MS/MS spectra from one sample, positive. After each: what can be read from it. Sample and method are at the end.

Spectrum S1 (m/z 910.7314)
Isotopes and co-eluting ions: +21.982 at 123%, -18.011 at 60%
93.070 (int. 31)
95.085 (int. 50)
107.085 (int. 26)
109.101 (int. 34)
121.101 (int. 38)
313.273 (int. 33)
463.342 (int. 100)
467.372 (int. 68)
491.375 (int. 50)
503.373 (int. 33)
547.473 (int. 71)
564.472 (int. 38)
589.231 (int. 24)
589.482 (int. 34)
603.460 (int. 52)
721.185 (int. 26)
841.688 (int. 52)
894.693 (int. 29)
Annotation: Fragments with one fitting formula: 109.101 C8H13+, 107.085 C8H11+, 95.085 C7H11+, 93.070 C7H9+. tR 6.0 min. Collision energy 35.

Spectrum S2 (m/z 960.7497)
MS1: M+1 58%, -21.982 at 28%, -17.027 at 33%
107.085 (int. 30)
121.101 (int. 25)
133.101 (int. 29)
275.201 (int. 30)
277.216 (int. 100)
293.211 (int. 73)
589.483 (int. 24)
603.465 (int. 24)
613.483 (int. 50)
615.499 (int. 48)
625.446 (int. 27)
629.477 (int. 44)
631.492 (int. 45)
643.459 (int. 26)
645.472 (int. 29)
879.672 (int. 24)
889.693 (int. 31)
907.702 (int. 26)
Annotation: Fragments with one fitting formula: 107.085 C8H11+. tR 5.6 min. Collision energy 35.

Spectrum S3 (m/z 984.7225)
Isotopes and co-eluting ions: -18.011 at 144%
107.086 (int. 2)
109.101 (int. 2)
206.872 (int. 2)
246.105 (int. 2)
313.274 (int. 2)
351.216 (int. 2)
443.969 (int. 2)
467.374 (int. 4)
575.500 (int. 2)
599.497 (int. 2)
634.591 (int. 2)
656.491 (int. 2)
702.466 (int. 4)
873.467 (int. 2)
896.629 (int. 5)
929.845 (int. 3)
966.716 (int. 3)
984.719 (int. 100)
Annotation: Fragments with one fitting formula: 109.101 C8H13+, 107.086 C8H11+. tR 5.6 min. Collision energy 35.

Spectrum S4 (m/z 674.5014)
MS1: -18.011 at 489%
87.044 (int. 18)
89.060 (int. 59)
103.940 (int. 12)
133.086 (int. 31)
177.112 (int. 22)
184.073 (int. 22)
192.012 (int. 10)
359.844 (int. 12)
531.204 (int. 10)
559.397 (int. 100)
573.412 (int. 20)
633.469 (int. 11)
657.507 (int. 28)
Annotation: Ion formula probably C33H72NO12+. This spectrum alone may not be enough to confirm it. tR 5.9 min. Collision energy 35.

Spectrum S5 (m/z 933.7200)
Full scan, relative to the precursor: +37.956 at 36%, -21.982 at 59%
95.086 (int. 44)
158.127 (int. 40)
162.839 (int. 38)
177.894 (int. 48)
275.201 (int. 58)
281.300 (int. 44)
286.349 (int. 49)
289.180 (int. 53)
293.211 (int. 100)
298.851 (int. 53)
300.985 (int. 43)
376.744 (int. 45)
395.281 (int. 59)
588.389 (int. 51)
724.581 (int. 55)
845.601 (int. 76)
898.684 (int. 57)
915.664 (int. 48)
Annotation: Neutral losses: H2O + NH3 to 898.684. Fragments with one fitting formula: 95.086 C7H11+. tR 6.0 min. Collision energy 35.

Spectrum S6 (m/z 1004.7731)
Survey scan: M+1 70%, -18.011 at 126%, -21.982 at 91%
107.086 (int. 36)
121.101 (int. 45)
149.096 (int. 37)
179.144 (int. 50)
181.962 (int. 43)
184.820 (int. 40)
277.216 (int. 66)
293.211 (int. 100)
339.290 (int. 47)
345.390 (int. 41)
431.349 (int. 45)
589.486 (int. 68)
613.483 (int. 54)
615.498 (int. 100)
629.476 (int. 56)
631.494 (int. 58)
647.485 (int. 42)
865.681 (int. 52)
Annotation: Fragments with one fitting formula: 149.096 C10H13O+, 107.086 C8H11+. tR 5.7 min. Collision energy 35.

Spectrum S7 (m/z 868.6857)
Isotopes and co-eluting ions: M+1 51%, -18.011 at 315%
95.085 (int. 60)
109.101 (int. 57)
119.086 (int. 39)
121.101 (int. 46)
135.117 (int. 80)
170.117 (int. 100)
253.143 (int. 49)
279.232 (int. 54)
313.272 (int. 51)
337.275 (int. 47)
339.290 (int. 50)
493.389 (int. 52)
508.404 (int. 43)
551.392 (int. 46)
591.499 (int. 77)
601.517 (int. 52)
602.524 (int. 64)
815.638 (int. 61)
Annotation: Fragments with one fitting formula: 170.117 C9H16NO2+, 135.117 C10H15+, 119.086 C9H11+, 109.101 C8H13+, 95.085 C7H11+. tR 5.8 min. Collision energy 35.

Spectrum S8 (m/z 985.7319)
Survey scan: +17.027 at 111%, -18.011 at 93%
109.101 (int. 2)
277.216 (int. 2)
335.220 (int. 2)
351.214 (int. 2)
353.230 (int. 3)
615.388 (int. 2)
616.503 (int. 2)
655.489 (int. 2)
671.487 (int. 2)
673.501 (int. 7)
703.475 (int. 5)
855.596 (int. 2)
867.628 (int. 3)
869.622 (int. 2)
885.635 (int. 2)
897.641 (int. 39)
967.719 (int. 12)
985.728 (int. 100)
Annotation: Neutral losses: H2O to 967.719. Fragments with one fitting formula: 109.101 C8H13+. tR 6.0 min. Collision energy 35.

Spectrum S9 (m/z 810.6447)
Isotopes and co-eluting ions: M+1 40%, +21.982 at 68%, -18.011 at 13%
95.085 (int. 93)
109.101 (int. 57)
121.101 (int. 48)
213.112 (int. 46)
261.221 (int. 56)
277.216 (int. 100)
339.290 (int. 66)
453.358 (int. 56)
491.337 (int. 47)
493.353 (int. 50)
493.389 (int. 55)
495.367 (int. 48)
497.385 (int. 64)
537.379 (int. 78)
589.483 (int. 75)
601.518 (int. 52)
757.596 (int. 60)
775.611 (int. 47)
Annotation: Ion formula probably C47H88NO9+. tR 5.9 min. Collision energy 35.

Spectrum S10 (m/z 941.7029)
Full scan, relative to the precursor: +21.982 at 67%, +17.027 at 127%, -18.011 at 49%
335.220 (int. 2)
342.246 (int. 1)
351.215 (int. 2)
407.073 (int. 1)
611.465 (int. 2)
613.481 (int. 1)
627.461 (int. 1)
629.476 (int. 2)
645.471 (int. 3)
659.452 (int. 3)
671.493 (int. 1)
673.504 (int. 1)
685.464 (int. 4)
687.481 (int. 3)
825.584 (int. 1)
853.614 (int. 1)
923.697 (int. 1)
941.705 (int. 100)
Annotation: Not annotated. tR 5.9 min. Collision energy 35.

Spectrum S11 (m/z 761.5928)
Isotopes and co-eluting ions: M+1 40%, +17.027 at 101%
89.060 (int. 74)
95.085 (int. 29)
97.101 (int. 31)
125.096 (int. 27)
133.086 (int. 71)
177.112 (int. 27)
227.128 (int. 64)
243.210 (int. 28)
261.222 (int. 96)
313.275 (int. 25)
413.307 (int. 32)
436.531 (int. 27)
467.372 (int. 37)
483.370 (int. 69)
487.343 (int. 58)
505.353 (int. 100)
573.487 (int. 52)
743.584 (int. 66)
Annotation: Fragments with one fitting formula: 125.096 C8H13O+, 97.101 C7H13+, 95.085 C7H11+, 89.060 C4H9O2+. tR 6.1 min. Collision energy 35.

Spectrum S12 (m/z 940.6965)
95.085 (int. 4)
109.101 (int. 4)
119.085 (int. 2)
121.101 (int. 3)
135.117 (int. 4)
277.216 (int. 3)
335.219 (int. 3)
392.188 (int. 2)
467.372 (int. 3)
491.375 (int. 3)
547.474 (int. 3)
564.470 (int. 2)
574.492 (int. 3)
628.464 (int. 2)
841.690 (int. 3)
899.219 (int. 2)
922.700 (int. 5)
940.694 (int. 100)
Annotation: Fragments with one fitting formula: 135.117 C10H15+, 119.085 C9H11+, 109.101 C8H13+, 95.085 C7H11+. tR 5.9 min. Collision energy 35.

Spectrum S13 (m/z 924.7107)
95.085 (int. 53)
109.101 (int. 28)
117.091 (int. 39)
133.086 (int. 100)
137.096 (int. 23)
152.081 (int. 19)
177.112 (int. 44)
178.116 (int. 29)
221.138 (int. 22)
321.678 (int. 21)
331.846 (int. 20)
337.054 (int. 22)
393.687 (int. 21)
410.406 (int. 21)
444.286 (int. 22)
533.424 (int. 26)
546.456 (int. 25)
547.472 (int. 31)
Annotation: Fragments with one fitting formula: 152.081 C7H10N3O+, 137.096 C9H13O+, 117.091 C6H13O2+, 109.101 C8H13+, 95.085 C7H11+. The spectrum may be mixed. tR 6.0 min. Collision energy 35.

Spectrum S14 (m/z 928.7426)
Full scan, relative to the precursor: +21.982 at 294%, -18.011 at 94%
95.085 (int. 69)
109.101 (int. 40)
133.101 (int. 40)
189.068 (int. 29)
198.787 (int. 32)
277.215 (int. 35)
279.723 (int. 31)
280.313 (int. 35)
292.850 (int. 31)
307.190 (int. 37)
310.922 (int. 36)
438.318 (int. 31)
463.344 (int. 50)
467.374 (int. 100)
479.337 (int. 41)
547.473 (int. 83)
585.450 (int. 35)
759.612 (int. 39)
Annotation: Fragments with one fitting formula: 109.101 C8H13+, 95.085 C7H11+. tR 5.7 min. Collision energy 35.

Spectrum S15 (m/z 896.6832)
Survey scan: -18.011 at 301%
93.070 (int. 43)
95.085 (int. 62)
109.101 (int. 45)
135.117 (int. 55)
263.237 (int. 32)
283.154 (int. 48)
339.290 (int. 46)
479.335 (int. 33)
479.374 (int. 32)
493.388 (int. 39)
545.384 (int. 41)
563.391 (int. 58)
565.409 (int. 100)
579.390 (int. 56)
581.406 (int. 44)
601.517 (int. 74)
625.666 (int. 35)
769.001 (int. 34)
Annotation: Fragments with one fitting formula: 135.117 C10H15+, 109.101 C8H13+, 95.085 C7H11+, 93.070 C7H9+. tR 5.9 min. Collision energy 35.

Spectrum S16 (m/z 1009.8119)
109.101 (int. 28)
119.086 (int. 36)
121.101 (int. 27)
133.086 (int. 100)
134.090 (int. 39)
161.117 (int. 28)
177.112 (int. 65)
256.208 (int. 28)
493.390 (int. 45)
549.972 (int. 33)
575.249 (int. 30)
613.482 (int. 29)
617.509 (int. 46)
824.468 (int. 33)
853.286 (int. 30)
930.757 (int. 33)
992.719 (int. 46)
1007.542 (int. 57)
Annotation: Fragments with one fitting formula: 119.086 C9H11+, 109.101 C8H13+. The spectrum may be mixed. tR 5.9 min. Collision energy 35.

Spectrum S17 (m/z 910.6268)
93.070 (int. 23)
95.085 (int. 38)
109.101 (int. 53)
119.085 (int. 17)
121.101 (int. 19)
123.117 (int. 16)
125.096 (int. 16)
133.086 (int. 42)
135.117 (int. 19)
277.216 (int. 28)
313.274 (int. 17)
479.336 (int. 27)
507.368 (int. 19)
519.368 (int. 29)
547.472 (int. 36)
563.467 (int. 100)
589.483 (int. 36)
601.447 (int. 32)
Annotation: Fragments with one fitting formula: 135.117 C10H15+, 119.085 C9H11+, 109.101 C8H13+, 95.085 C7H11+, 93.070 C7H9+. tR 6.1 min. Collision energy 35.

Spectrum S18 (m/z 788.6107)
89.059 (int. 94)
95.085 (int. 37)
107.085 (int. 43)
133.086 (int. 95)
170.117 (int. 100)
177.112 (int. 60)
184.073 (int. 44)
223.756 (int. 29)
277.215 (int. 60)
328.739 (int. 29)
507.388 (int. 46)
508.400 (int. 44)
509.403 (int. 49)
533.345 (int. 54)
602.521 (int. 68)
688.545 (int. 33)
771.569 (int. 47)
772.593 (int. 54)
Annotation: Fragments with one fitting formula: 107.085 C8H11+, 95.085 C7H11+, 89.059 C4H9O2+. tR 6.0 min. Collision energy 35.

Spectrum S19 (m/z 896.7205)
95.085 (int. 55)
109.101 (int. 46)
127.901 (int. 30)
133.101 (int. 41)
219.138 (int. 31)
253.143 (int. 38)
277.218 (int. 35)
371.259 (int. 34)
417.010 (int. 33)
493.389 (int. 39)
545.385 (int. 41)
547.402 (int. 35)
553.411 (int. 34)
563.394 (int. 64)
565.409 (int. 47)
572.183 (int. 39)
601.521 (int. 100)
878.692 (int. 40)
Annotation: Fragments with one fitting formula: 109.101 C8H13+, 95.085 C7H11+. tR 6.0 min. Collision energy 35.

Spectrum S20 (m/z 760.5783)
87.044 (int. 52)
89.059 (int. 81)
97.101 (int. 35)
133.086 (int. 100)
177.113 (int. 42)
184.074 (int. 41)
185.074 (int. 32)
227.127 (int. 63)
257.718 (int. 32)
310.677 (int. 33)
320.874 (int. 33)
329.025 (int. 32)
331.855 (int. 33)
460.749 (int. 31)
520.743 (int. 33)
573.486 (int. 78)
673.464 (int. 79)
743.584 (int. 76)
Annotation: Fragments with one fitting formula: 97.101 C7H13+, 89.059 C4H9O2+, 87.044 C4H7O2+. tR 5.6 min. Collision energy 35.

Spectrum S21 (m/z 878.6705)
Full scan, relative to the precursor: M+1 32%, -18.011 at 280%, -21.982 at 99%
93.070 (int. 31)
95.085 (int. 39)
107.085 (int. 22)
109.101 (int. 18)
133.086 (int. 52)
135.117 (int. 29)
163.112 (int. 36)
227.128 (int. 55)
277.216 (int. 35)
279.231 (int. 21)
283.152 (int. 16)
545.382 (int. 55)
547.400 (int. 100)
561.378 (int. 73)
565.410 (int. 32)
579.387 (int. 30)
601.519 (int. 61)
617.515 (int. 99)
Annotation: Fragments with one fitting formula: 163.112 C11H15O+, 135.117 C10H15+, 107.085 C8H11+, 95.085 C7H11+, 93.070 C7H9+. tR 6.0 min. Collision energy 35.

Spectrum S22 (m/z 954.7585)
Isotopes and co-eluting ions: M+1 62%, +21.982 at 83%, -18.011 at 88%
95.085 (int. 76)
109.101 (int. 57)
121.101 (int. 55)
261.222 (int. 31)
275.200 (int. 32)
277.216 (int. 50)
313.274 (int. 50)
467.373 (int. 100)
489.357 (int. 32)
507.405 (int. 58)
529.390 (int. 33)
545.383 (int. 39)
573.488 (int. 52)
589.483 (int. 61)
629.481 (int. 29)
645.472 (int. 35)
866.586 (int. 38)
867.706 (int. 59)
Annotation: Fragments with one fitting formula: 109.101 C8H13+, 95.085 C7H11+. tR 6.0 min. Collision energy 35.

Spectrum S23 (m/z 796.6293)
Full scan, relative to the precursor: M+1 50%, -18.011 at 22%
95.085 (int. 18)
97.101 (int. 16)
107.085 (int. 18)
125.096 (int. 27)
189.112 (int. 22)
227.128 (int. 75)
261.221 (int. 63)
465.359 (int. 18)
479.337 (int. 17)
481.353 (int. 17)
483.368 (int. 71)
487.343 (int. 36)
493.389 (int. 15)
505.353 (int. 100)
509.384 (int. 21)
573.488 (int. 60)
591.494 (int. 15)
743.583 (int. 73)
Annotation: Ion formula probably C46H86NO9+. Confidence 0.85. tR 5.8 min. Collision energy 35.

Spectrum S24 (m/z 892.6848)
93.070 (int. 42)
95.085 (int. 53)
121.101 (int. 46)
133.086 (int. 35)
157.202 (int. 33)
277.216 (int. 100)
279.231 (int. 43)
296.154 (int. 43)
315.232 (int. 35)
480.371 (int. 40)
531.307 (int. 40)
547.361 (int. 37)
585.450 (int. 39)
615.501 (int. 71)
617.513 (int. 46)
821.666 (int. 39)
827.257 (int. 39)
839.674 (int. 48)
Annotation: Fragments with one fitting formula: 95.085 C7H11+, 93.070 C7H9+. tR 5.8 min. Collision energy 35.

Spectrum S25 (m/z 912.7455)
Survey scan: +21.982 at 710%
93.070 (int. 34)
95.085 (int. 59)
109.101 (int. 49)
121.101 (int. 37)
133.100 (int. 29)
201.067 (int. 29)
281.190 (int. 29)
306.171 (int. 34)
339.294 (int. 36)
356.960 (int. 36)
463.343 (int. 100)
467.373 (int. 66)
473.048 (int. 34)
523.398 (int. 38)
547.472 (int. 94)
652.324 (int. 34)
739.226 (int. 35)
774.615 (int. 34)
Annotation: Fragments with one fitting formula: 109.101 C8H13+, 95.085 C7H11+, 93.070 C7H9+. tR 6.1 min. Collision energy 35.

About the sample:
Organism or sample type: Homo sapiens
Acquired on: Obitrap ID-X Tribrid
Clinical group: deceased body donor
Method: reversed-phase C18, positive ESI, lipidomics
Decomposition stage: Fresh
Time: 2-10 days (fresh, pre-placement)
Material: tibial bone
Dataset: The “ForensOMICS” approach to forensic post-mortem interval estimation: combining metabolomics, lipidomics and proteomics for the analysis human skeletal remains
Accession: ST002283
